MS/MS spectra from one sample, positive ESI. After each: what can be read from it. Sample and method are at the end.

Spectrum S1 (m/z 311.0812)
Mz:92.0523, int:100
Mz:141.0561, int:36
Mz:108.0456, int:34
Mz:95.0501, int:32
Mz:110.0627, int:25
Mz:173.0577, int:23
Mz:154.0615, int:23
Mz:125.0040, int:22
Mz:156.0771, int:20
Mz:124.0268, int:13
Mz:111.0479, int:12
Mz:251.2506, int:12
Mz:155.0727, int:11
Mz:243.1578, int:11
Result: Tentatively Sulfadimethoxine, COc1cc(NS(=O)(=O)c2ccc(N)cc2)nc(OC)n1 (C12H14N4O4S, [M+H]+). Likely class: Benzene and substituted derivatives. Confidence 0.56. Eluted at 229 s.
Possible structures for C12H14N4O4S [M+H]+ (probability): Sulfadimethoxine, COc1cc(NS(=O)(=O)c2ccc(N)cc2)nc(OC)n1, p=56%; Sulfadoxine, COc1ncnc(NS(=O)(=O)c2ccc(N)cc2)c1OC, p=16%; sulphamoprine, COc1cc(OC)nc(NS(=O)(=O)c2ccc(N)cc2)n1, p=5%; other, p=23%
Assigned peaks: m/z 173.0577 C6H9N2O4+ loss of C6H6N2S; m/z 156.0771 C6H10N3O2+ loss of C6H5NO2S; m/z 154.0615 C6H8N3O2+ loss of C6H7NO2S; m/z 141.0561 C7H9O3+ loss of C5H6N4OS; m/z 108.0456 C6H6NO+; m/z 95.0501 C6H7O+; m/z 92.0523 C3H10NS+

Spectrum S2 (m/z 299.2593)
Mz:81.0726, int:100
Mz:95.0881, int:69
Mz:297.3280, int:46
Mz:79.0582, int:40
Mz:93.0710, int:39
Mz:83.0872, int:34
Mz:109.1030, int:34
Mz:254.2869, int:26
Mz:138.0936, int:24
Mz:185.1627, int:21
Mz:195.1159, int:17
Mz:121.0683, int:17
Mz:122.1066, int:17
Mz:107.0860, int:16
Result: Tentative composition C18H35O3+. Much of the strong signal is not assigned to this ion. Eluted at 230 s.

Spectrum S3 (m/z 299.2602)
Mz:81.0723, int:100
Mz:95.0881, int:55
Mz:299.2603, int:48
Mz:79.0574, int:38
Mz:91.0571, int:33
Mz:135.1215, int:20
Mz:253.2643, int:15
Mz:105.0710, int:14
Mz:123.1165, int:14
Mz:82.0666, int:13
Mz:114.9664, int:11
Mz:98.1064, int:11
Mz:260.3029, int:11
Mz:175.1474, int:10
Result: Tentative composition C18H35O3+. Much of the strong signal is not assigned to this ion. Eluted at 232 s.

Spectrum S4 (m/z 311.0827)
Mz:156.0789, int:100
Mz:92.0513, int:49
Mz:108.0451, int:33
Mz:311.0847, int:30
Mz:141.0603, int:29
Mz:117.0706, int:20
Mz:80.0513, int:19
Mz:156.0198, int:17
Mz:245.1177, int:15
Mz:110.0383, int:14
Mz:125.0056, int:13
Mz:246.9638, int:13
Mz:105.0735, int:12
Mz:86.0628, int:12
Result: [M+H]+ of C12H14N4O4S, probably Sulfadimethoxine, COc1cc(NS(=O)(=O)c2ccc(N)cc2)nc(OC)n1. Likely class: Benzene and substituted derivatives. Confidence 0.80. Eluted at 233 s.
Possible structures for C12H14N4O4S [M+H]+ (probability): Sulfadimethoxine, COc1cc(NS(=O)(=O)c2ccc(N)cc2)nc(OC)n1, p=80%; sulphamoprine, COc1cc(OC)nc(NS(=O)(=O)c2ccc(N)cc2)n1, p=8%; Sulfadoxine, COc1ncnc(NS(=O)(=O)c2ccc(N)cc2)c1OC, p=3%; other, p=9%
Assigned peaks: m/z 311.0847 C12H15N4O4S+ (precursor); m/z 125.0056 C6H5OS+ loss of C6H10N4O3; m/z 117.0706 C9H9+ loss of C3H6N4O4S; m/z 108.0451 C6H6NO+; m/z 80.0513 C5H6N+

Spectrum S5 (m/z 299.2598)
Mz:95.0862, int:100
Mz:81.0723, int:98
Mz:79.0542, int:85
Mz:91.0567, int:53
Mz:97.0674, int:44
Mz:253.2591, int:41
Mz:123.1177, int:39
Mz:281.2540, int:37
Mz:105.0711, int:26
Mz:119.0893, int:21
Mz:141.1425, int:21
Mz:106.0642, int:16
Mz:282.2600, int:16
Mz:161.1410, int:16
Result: Tentative composition C18H35O3+. Much of the strong signal is not assigned to this ion. Eluted at 234 s.

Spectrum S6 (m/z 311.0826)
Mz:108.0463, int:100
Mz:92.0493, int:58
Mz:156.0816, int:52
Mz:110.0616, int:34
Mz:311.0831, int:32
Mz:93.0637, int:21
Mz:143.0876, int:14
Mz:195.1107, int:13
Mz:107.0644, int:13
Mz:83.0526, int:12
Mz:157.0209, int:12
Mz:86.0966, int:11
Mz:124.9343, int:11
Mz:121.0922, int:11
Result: Tentatively Sulfadimethoxine, COc1cc(NS(=O)(=O)c2ccc(N)cc2)nc(OC)n1 (C12H14N4O4S, [M+H]+). Likely class: Benzene and substituted derivatives. Confidence 0.56. Eluted at 235 s.
Possible structures for C12H14N4O4S [M+H]+ (probability): Sulfadimethoxine, COc1cc(NS(=O)(=O)c2ccc(N)cc2)nc(OC)n1, p=56%; Sulfadoxine, COc1ncnc(NS(=O)(=O)c2ccc(N)cc2)c1OC, p=7%; sulphamoprine, COc1cc(OC)nc(NS(=O)(=O)c2ccc(N)cc2)n1, p=4%; other, p=33%
Assigned peaks: m/z 311.0831 C12H15N4O4S+ (precursor); m/z 195.1107 C10H15N2O2+ loss of C2N2O2S; m/z 156.0816 C11H10N+ loss of CH5N3O4S; m/z 110.0616 C6H8NO+; m/z 92.0493 C6H6N+

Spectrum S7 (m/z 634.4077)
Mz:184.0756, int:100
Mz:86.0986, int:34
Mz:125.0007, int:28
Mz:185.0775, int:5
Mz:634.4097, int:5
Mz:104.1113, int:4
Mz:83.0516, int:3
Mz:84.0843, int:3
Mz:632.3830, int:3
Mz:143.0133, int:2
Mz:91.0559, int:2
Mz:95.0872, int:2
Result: A weak lead: PC 24:2;O, C32H60NO9P, [M+H]+. This scan alone may not settle the call. Confidence 0.90. Eluted at 237 s.
Assigned peaks: m/z 634.4097 C32H61NO9P+ (precursor); m/z 125.0007 C2H6O4P+

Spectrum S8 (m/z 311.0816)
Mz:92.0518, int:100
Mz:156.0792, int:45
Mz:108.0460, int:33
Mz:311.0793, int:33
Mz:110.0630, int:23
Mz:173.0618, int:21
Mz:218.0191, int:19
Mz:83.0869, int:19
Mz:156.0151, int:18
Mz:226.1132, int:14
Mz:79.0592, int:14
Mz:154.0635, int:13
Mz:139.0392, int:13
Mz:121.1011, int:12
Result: [M+H]+ of C12H14N4O4S, probably Sulfadimethoxine, COc1cc(NS(=O)(=O)c2ccc(N)cc2)nc(OC)n1. Likely class: Benzene and substituted derivatives. Confidence 0.78. Eluted at 239 s.
Possible structures for C12H14N4O4S [M+H]+ (probability): Sulfadimethoxine, COc1cc(NS(=O)(=O)c2ccc(N)cc2)nc(OC)n1, p=78%; sulphamoprine, COc1cc(OC)nc(NS(=O)(=O)c2ccc(N)cc2)n1, p=11%; Sulfadoxine, COc1ncnc(NS(=O)(=O)c2ccc(N)cc2)c1OC, p=7%; other, p=4%
Assigned peaks: m/z 311.0793 C12H15N4O4S+ (precursor); m/z 156.0792 C11H10N+ loss of CH5N3O4S; m/z 139.0392 C7H7O3+ loss of C5H8N4OS; m/z 121.1011 C9H13+ loss of C3H2N4O4S; m/z 92.0518 C3H10NS+; m/z 83.0869 C6H11+

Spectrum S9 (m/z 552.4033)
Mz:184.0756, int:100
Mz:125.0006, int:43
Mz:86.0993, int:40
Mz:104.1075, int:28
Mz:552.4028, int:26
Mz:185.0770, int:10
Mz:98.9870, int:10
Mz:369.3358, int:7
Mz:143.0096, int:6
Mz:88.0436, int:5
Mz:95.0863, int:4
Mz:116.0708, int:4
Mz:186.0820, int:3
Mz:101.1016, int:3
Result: Ion C28H59NO7P+, likely [M+H]+ of C28H58NO7P; structure open. Likely class: Glycerophospholipids. Confidence 0.91. Eluted at 239 s.
Assigned peaks: m/z 552.4028 C28H59NO7P+ (precursor); m/z 369.3358 C23H45O3+ loss of C5H14NO4P; m/z 143.0096 C2H8O5P+; m/z 125.0006 C2H6O4P+; m/z 116.0708 C5H10NO2+; m/z 104.1075 C5H14NO+; m/z 95.0863 C7H11+

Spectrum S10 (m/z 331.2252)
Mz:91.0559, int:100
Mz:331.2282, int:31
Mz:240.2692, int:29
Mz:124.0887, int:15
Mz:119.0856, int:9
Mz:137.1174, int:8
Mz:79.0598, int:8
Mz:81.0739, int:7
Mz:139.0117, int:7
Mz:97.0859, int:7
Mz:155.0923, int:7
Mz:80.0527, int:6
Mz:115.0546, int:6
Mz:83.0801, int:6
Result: Tentative composition C21H31O3+. This scan alone may not settle the call. Confidence 0.78. Eluted at 242 s.
Possible structures for C21H30O3 [M+H]+ (probability): Bezisterim, C#CC1(O)CCC2C3C(O)C=C4CC(O)CCC4(C)C3CCC21C, p=18%; other, p=82%
Assigned peaks: m/z 331.2282 C21H31O3+ (precursor); m/z 119.0856 C9H11+; m/z 115.0546 C9H7+; m/z 91.0559 C7H7+

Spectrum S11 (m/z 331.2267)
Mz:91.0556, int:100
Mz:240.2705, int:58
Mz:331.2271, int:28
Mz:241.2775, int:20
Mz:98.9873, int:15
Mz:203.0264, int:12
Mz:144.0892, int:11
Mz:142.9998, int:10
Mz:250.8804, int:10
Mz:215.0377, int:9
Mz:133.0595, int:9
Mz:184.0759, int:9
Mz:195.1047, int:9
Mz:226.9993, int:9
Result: Tentative composition C21H31O3+. This scan alone may not settle the call. Eluted at 243 s.

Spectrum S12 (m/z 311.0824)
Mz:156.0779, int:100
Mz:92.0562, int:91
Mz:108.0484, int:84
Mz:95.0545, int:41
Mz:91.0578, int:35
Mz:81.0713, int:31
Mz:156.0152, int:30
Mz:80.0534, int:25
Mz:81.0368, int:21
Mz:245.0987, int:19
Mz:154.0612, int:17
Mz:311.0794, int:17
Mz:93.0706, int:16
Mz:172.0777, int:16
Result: Tentatively Sulfadimethoxine, COc1cc(NS(=O)(=O)c2ccc(N)cc2)nc(OC)n1 (C12H14N4O4S, [M+H]+). Likely class: Benzene and substituted derivatives. Confidence 0.56. Eluted at 245 s.
Possible structures for C12H14N4O4S [M+H]+ (probability): Sulfadimethoxine, COc1cc(NS(=O)(=O)c2ccc(N)cc2)nc(OC)n1, p=56%; Sulfadoxine, COc1ncnc(NS(=O)(=O)c2ccc(N)cc2)c1OC, p=21%; sulphamoprine, COc1cc(OC)nc(NS(=O)(=O)c2ccc(N)cc2)n1, p=4%; other, p=19%
Assigned peaks: m/z 311.0794 C12H15N4O4S+ (precursor); m/z 156.0779 C6H10N3O2+ loss of C6H5NO2S; m/z 154.0612 C6H8N3O2+ loss of C6H7NO2S; m/z 108.0484 C3H10NOS+; m/z 93.0706 C7H9+; m/z 91.0578 C4H11S+; m/z 81.0713 C6H9+

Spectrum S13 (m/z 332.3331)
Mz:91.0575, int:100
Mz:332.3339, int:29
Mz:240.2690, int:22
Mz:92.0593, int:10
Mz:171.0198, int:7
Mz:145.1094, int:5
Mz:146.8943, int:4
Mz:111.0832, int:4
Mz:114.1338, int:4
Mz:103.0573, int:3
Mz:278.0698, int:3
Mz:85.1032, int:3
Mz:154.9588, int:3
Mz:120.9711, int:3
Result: Ion formula C23H42N+; adduct and structure open. This scan alone may not settle the call. Much of the strong signal is not assigned to this ion. Eluted at 245 s.

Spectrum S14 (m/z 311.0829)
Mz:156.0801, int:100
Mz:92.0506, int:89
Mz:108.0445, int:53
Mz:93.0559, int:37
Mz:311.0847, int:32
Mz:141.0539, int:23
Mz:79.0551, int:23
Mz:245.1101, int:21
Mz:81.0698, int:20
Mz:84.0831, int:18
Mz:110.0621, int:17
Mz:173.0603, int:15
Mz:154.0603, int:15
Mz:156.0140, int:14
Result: [M+H]+ of C12H14N4O4S, probably Sulfadimethoxine, COc1cc(NS(=O)(=O)c2ccc(N)cc2)nc(OC)n1. Likely class: Benzene and substituted derivatives. Confidence 0.77. Eluted at 246 s.
Possible structures for C12H14N4O4S [M+H]+ (probability): Sulfadimethoxine, COc1cc(NS(=O)(=O)c2ccc(N)cc2)nc(OC)n1, p=77%; sulphamoprine, COc1cc(OC)nc(NS(=O)(=O)c2ccc(N)cc2)n1, p=9%; other, p=14%
Assigned peaks: m/z 311.0847 C12H15N4O4S+ (precursor); m/z 156.0801 C11H10N+ loss of CH5N3O4S; m/z 154.0603 C6H8N3O2+ from *Nc1cc(OC)nc(OC)n1; m/z 141.0539 C7H9O3+ loss of C5H6N4OS; m/z 108.0445 C6H6NO+; m/z 92.0506 C6H6N+ from *c1ccc(N)cc1; m/z 81.0698 C6H9+; m/z 79.0551 C6H7+

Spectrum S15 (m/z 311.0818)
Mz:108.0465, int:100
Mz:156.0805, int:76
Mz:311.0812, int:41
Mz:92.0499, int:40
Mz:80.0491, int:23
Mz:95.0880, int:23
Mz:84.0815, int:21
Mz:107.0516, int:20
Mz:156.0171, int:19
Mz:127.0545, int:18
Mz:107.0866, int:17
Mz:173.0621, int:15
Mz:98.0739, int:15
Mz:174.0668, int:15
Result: [M+H]+ of C12H14N4O4S, probably Sulfadimethoxine, COc1cc(NS(=O)(=O)c2ccc(N)cc2)nc(OC)n1. Likely class: Benzene and substituted derivatives. Confidence 0.80. Eluted at 247 s.
Possible structures for C12H14N4O4S [M+H]+ (probability): Sulfadimethoxine, COc1cc(NS(=O)(=O)c2ccc(N)cc2)nc(OC)n1, p=80%; Sulfadoxine, COc1ncnc(NS(=O)(=O)c2ccc(N)cc2)c1OC, p=9%; sulphamoprine, COc1cc(OC)nc(NS(=O)(=O)c2ccc(N)cc2)n1, p=6%; other, p=5%
Assigned peaks: m/z 311.0812 C12H15N4O4S+ (precursor); m/z 174.0668 C9H8N3O+ loss of C3H7NO3S; m/z 173.0621 C8H13O2S+ loss of C4H2N4O2; m/z 156.0805 C11H10N+ loss of CH5N3O4S; m/z 127.0545 C10H7+ loss of C2H8N4O4S; m/z 107.0866 C8H11+; m/z 107.0516 C4H11OS+; m/z 92.0499 C6H6N+ from *c1ccc(N)cc1; m/z 84.0815 C5H10N+; m/z 80.0491 C5H6N+

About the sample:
Instrument: maXis
Run type: pooled QC
Dataset: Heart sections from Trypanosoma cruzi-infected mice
